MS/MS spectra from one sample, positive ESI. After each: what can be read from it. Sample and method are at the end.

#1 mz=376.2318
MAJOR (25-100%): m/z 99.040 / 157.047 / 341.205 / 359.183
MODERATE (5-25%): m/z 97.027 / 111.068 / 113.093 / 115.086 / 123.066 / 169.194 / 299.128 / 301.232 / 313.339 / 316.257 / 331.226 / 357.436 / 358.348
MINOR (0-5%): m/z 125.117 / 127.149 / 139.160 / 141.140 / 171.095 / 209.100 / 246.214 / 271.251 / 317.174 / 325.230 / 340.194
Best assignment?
Ion formula C18H34NO7+; adduct and structure open. A better scan would help confirm this. Much of the strong signal is not assigned to this ion. Eluted at 3.3 min.

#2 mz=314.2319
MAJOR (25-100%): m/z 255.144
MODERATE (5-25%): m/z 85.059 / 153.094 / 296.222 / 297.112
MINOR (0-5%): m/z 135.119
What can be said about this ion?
Ion formula probably C17H32NO4+. A better scan would help confirm this. Much of the strong signal is not assigned to this ion. Eluted at 3.2 min.

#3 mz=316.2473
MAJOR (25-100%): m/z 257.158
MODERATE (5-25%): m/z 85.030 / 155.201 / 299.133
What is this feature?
Ion formula C17H34NO4+; adduct and structure open. A better scan would help confirm this. Much of the strong signal is not assigned to this ion. Eluted at 3.4 min.

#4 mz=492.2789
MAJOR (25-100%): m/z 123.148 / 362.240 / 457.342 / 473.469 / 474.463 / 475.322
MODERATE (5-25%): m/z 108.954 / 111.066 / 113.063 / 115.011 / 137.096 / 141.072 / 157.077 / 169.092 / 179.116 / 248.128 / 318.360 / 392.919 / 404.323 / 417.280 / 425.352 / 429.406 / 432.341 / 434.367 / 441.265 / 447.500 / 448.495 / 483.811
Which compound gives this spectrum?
Ion formula C23H42NO10+; adduct and structure open. A better scan would help confirm this. Much of the strong signal is not assigned to this ion. Eluted at 3.4 min.

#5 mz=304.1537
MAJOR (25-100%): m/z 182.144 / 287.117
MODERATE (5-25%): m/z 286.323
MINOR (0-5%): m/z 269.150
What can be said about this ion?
Ion formula probably C17H22NO4+. A better scan would help confirm this. Much of the strong signal is not assigned to this ion. Eluted at 3.3 min.

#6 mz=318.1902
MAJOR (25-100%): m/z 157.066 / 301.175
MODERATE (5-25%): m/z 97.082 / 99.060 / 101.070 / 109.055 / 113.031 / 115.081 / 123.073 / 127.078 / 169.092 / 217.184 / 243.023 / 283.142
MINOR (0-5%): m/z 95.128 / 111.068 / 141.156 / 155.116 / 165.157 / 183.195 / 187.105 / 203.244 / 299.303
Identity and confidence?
Ion formula C15H28NO6+; adduct and structure open. A better scan would help confirm this. Much of the strong signal is not assigned to this ion. Eluted at 3.1 min.

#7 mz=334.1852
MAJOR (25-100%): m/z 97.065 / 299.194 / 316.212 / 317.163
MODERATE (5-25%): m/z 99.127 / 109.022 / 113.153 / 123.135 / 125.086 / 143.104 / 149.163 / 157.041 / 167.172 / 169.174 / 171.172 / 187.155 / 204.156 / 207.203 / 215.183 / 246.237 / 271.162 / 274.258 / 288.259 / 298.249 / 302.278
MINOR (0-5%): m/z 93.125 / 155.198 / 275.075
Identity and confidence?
Ion formula C15H28NO7+; adduct and structure open. A better scan would help confirm this. Eluted at 3.5 min.

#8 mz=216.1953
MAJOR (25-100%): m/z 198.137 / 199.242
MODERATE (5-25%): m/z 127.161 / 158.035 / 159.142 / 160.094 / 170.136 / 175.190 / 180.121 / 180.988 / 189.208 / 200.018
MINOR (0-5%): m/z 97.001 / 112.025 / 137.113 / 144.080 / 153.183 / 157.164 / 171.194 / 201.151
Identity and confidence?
Ion formula probably C12H26NO2+. Much of the strong signal is not assigned to this ion. Eluted at 3.4 min.

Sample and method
Acquired on: LTQ Velos ETD
Method: LC-MS/MS lipidomics positive mode
Run type: pooled QC
Dataset: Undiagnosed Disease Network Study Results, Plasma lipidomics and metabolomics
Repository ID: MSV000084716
